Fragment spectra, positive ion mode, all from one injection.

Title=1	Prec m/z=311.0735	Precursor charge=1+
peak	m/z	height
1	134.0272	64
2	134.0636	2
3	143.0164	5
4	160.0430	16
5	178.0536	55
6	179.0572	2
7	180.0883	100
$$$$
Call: Formula candidates: C10H19N2O5S2+ (97% of fragment height). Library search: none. RT = 0.6 min

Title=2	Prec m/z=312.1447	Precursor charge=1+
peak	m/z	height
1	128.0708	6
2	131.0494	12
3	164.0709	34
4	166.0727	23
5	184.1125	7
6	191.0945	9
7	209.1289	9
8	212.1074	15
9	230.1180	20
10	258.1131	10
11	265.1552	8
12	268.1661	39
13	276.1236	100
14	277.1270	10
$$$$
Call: C15H22NO6+; most likely C15H21NO6 as [M+H]+. No structure assigned. RT = 1.1 min.
Possible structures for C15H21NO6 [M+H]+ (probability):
- Domoic acid, CC(=CC=CC(C)C(=O)O)C1CNC(C(=O)O)C1CC(=O)O: 14%
- none of these: 86%
Peak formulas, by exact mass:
- 276.1236: C15H18NO4+
- 258.1131: C15H16NO3+
- 230.1180: C14H16NO2+
- 212.1074: C14H14NO+
- 184.1125: C13H14N+
- 164.0709: C9H10NO2+
- 131.0494: C9H7O+
- 128.0708: C6H10NO2+

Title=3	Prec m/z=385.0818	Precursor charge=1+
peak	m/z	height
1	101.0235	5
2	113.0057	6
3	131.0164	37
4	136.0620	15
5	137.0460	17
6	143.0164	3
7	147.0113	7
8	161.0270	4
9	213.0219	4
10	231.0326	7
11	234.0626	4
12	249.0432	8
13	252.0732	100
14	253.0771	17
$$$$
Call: Formula candidates: C14H17N4O7S+ (90% of fragment height). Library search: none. RT = 0.6 min

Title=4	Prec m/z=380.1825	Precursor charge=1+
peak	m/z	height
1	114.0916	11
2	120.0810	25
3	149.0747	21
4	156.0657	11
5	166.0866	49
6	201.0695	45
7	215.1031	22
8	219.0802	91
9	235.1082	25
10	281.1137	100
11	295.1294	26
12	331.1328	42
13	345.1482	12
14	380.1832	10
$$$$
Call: C18H26N3O6+; most likely C18H25N3O6 as [M+H]+. No structure assigned. This scan alone may not settle the call. RT = 2.0 min.
Possible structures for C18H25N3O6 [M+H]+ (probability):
- Val-Asp-Phe, CC(C)C(N)C(=O)NC(CC(=O)O)C(=O)NC(Cc1ccccc1)C(=O)O: 29%
- none of these: 71%
Peak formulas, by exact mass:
- 380.1832: C18H26N3O6+ (precursor)
- 295.1294: C14H19N2O5+
- 281.1137: C13H17N2O5+
- 235.1082: C12H15N2O3+
- 219.0802: C16H11O+
- 215.1031: C9H15N2O4+
- 201.0695: C16H9+
- 166.0866: C9H12NO2+
- 156.0657: C7H10NO3+
- 120.0810: C8H10N+
- 114.0916: C6H12NO+

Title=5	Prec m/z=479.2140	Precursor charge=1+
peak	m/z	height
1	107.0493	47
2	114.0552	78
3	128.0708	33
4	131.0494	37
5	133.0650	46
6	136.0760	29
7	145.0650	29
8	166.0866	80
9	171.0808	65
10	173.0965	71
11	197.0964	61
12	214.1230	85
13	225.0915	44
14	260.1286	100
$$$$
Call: Fragments with one fitting formula: 136.0760 C8H10NO+, 128.0708 C6H10NO2+, 114.0552 C5H8NO2+, 107.0493 C7H7O+. Formula candidates: C22H31N4O8+ (100% of fragment height). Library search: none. RT = 2.3 min

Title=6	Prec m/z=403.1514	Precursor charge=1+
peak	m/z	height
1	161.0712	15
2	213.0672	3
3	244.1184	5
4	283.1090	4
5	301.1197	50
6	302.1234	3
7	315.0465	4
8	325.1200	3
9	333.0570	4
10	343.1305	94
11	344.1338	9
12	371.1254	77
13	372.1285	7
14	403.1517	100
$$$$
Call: Neutral losses: CH4O to 371.1254, C2H4O2 to 343.1305. No confident formula. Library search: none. RT = 2.0 min

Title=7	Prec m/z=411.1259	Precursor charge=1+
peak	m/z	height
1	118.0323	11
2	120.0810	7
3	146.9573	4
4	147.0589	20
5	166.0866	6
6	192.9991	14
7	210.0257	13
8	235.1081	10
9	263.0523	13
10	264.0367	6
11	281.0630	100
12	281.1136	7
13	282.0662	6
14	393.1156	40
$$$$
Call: Neutral losses: H2O to 393.1156. Fragments with one fitting formula: 120.0810 C8H10N+. No confident formula. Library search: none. RT = 2.2 min

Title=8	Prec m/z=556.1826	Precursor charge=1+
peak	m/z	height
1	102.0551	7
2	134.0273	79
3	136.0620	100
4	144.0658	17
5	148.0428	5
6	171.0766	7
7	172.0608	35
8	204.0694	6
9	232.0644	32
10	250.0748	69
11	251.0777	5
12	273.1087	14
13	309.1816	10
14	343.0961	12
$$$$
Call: Fragments with one fitting formula: 171.0766 C7H11N2O3+, 144.0658 C6H10NO3+, 102.0551 C4H8NO2+. No confident formula. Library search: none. RT = 0.9 min

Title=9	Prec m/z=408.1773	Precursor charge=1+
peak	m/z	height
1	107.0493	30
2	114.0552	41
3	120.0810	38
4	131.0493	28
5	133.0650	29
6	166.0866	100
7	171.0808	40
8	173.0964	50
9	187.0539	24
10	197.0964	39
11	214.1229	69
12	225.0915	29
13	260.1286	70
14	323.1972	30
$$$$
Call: Fragments with one fitting formula: 120.0810 C8H10N+, 114.0552 C5H8NO2+, 107.0493 C7H7O+. Formula candidates: C19H26N3O7+ (95% of fragment height). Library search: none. RT = 2.1 min

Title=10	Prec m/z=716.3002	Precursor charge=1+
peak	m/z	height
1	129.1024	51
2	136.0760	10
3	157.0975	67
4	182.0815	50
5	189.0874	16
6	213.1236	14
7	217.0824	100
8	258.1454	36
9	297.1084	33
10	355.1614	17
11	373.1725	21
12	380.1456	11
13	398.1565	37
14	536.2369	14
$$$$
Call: Neutral losses: C6H12O6 to 536.2369. Fragments with one fitting formula: 136.0760 C8H10NO+, 129.1024 C6H13N2O+. No confident formula. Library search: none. RT = 1.7 min

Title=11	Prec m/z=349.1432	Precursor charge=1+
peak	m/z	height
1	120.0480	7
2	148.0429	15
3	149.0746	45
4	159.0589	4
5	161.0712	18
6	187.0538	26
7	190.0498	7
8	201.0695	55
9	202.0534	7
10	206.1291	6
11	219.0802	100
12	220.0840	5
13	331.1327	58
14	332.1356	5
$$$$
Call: Neutral losses: H2O to 331.1327. Formula candidates: C14H25N2O6S+ (97% of fragment height). The first would be C14H24N2O6S as [M+H]+. Assuming C14H25N2O6S+: fragments: 331.1327 C14H23N2O5S+, 219.0802 C8H15N2O3S+, 202.0534 C8H12NO3S+, 201.0695 C8H13N2O2S+, 190.0498 C10H8NO3+, 187.0538 C7H11N2O2S+, 161.0712 C9H9N2O+, 159.0589 C6H11N2OS+, 149.0746 C5H13N2OS+, 148.0429 C5H10NO2S+, 120.0480 C4H10NOS+. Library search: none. RT = 2.0 min

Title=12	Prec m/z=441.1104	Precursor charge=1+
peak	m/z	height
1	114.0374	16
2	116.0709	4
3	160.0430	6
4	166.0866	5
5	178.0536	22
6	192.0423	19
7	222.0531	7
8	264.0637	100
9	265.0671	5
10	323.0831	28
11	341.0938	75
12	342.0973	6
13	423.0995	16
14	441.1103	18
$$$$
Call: Neutral losses: H2O to 423.0995. Formula candidates: C22H21N2O6S+ (97% of fragment height). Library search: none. RT = 2.1 min

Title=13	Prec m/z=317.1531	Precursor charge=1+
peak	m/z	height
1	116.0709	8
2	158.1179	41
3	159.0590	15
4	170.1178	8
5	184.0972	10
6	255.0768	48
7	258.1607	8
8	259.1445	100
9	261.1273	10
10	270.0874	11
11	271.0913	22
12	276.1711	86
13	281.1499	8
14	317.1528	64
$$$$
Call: Fragments with one fitting formula: 170.1178 C9H16NO2+, 158.1179 C8H16NO2+, 116.0709 C5H10NO2+. No confident formula. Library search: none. RT = 2.3 min

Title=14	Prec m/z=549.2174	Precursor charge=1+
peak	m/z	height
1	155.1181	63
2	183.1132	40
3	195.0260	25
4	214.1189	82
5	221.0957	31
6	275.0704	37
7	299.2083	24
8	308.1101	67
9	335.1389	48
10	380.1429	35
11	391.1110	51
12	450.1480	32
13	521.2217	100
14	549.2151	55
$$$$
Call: Neutral losses: CO to 521.2217. Fragments with one fitting formula: 155.1181 C8H15N2O+. No confident formula. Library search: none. RT = 2.2 min

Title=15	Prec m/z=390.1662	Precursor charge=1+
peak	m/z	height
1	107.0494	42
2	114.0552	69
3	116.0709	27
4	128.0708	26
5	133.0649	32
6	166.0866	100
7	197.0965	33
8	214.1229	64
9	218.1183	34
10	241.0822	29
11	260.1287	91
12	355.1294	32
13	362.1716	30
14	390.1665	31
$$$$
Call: Best ion formula, uncertain: C19H24N3O6+. RT = 2.0 min.
Peak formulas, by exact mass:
- 390.1665: C19H24N3O6+ (precursor)
- 362.1716: C18H24N3O5+
- 355.1294: C19H19N2O5+
- 260.1287: C15H18NO3+
- 241.0822: C10H13N2O5+
- 218.1183: C13H16NO2+
- 214.1229: C14H16NO+
- 197.0965: C14H13O+
- 166.0866: C9H12NO2+
- 133.0649: C9H9O+
- 128.0708: C6H10NO2+
- 116.0709: C5H10NO2+
- 114.0552: C5H8NO2+
- 107.0494: C7H7O+

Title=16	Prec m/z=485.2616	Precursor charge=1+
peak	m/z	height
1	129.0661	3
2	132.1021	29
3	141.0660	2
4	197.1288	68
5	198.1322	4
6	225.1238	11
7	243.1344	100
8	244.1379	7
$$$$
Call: Best ion formula, uncertain: C22H37N4O8+. RT = 2.1 min.
Peak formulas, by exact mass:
- 243.1344: C11H19N2O4+
- 225.1238: C11H17N2O3+
- 197.1288: C10H17N2O2+
- 132.1021: C6H14NO2+

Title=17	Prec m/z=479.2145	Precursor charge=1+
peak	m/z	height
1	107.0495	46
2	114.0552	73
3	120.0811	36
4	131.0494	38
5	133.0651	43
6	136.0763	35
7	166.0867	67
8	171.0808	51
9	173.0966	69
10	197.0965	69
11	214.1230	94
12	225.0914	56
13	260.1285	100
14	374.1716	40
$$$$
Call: Fragments with one fitting formula: 136.0763 C8H10NO+, 120.0811 C8H10N+, 114.0552 C5H8NO2+, 107.0495 C7H7O+. No confident formula. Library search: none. RT = 2.0 min

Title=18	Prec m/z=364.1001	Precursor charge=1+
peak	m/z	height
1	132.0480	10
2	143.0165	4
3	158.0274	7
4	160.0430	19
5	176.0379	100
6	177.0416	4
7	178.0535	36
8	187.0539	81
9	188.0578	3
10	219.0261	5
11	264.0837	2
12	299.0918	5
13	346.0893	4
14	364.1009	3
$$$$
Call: Formula candidates: C21H18NO3S+ (81% of fragment height); C13H22N3O5S2+ (95% of fragment height). The first would be C21H17NO3S as [M+H]+. Assuming C21H18NO3S+: fragment formulas: 176.0379 C6H10NO3S+, 160.0430 C6H10NO2S+, 158.0274 C6H8NO2S+, 143.0165 C6H7O2S+, 132.0480 C5H10NOS+. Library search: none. RT = 2.2 min

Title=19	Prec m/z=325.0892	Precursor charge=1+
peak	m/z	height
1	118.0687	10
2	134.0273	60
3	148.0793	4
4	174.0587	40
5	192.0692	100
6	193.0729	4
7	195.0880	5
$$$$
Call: C11H21N2O5S2+; most likely C11H20N2O5S2 as [M+H]+. No structure assigned. Likely class: Carboxylic acids and derivatives. RT = 1.1 min.
Peak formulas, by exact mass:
- 195.0880: C8H19OS2+
- 192.0692: C7H14NO3S+
- 174.0587: C7H12NO2S+
- 148.0793: C6H14NOS+
- 134.0273: C4H8NO2S+
- 118.0687: C5H12NS+

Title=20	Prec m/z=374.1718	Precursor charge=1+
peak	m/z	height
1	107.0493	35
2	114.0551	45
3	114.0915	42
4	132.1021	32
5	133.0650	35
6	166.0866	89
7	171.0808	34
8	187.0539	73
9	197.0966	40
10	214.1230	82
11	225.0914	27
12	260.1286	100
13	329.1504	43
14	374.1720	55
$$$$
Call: Best ion formula, uncertain: C19H24N3O5+. RT = 2.1 min.
Peak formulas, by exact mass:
- 374.1720: C19H24N3O5+ (precursor)
- 329.1504: C18H21N2O4+
- 260.1286: C15H18NO3+
- 225.0914: C15H13O2+
- 214.1230: C14H16NO+
- 197.0966: C14H13O+
- 171.0808: C12H11O+
- 166.0866: C9H12NO2+
- 133.0650: C9H9O+
- 132.1021: C6H14NO2+
- 114.0915: C6H12NO+
- 114.0551: C5H8NO2+
- 107.0493: C7H7O+

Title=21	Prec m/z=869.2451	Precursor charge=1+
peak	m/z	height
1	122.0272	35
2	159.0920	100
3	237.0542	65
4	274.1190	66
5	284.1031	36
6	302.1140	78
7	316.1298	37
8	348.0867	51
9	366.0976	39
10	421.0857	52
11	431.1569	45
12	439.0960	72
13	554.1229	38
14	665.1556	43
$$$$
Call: Fragments with one fitting formula: 159.0920 C10H11N2+. No confident formula. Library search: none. RT = 2.4 min

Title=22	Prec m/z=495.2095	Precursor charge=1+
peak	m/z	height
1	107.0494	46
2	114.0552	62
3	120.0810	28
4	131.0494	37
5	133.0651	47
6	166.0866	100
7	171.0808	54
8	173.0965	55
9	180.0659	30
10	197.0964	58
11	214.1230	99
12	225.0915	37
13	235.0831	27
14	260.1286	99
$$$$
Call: Likely calcium adduct ion: CaC18H37N3O10+. RT = 1.9 min

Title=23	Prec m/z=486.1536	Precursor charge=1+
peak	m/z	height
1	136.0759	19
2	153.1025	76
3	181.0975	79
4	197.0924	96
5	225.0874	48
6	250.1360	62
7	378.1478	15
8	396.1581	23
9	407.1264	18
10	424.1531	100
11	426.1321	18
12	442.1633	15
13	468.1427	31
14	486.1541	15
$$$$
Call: Neutral losses: H2O to 468.1427, CO2 to 442.1633, C2H4O2 to 426.1321. Fragments with one fitting formula: 153.1025 C8H13N2O+, 136.0759 C8H10NO+. Formula candidates: C20H28N3O9S+ (96% of fragment height). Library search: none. RT = 0.6 min

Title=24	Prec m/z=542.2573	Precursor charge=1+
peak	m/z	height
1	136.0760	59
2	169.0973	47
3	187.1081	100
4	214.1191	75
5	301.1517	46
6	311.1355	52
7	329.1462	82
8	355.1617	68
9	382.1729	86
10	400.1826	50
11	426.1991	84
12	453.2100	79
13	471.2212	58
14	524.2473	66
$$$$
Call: Neutral losses: H2O to 524.2473. Fragments with one fitting formula: 169.0973 C8H13N2O2+, 136.0760 C8H10NO+. No confident formula. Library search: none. RT = 1.0 min

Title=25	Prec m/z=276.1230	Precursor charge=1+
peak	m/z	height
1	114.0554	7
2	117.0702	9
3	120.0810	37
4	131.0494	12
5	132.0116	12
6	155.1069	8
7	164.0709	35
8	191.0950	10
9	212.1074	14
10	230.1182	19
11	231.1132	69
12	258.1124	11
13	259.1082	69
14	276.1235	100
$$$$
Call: C15H18NO4+; most likely C15H17NO4 as [M+H]+. No structure assigned. RT = 1.2 min.
Peak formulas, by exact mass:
- 276.1235: C15H18NO4+ (precursor)
- 258.1124: C15H16NO3+
- 230.1182: C14H16NO2+
- 212.1074: C14H14NO+
- 191.0950: C11H13NO2+•
- 164.0709: C9H10NO2+
- 155.1069: C9H15O2+
- 131.0494: C9H7O+
- 120.0810: C8H10N+
- 117.0702: C9H9+
- 114.0554: C5H8NO2+

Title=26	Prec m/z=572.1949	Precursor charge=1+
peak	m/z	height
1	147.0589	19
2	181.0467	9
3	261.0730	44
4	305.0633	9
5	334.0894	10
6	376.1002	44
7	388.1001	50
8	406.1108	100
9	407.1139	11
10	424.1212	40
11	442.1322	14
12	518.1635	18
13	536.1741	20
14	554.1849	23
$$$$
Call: Neutral losses: H2O to 554.1849, 2 H2O to 536.1741, 3 H2O to 518.1635. No confident formula. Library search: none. RT = 2.1 min

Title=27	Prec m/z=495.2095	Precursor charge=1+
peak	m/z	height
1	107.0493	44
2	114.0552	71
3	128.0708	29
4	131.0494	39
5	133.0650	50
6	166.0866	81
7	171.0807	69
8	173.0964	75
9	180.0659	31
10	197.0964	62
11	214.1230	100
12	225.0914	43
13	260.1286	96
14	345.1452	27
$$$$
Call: Likely calcium adduct ion: CaC18H37N3O10+. RT = 2.4 min

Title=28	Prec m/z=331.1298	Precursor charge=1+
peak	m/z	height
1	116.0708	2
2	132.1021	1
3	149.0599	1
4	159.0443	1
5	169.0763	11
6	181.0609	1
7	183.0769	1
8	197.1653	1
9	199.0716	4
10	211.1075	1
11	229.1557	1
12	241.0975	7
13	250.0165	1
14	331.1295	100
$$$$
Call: Neutral losses: C6H10O5 to 169.0763. Fragments with one fitting formula: 132.1021 C6H14NO2+, 116.0708 C5H10NO2+. Formula candidates: C17H19N2O5+ (75% of fragment height). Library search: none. RT = 1.7 min

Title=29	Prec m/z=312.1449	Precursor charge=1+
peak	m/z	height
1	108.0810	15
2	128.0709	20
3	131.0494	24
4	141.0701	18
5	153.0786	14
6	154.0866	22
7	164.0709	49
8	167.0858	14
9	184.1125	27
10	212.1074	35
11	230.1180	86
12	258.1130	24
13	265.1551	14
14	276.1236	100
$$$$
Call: C15H22NO6+; most likely C15H21NO6 as [M+H]+. No structure assigned. RT = 1.9 min.
Possible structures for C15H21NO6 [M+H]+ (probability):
- Domoic acid, CC(=CC=CC(C)C(=O)O)C1CNC(C(=O)O)C1CC(=O)O: 10%
- none of these: 90%
Peak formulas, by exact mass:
- 276.1236: C15H18NO4+
- 258.1130: C15H16NO3+
- 230.1180: C14H16NO2+
- 212.1074: C14H14NO+
- 184.1125: C13H14N+
- 167.0858: C13H11+
- 164.0709: C9H10NO2+
- 154.0866: C8H12NO2+
- 153.0786: C8H11NO2+•
- 141.0701: C11H9+
- 131.0494: C9H7O+
- 128.0709: C6H10NO2+
- 108.0810: C7H10N+

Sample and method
Sample origin: Streptomyces sp.
Instrument: Q Exactive
Extract: methanol
Method: C18 reversed phase, positive mode DDA, Q Exactive
Medium: ISP-2 agar
Time: 14 days
Material: culture extract
Project: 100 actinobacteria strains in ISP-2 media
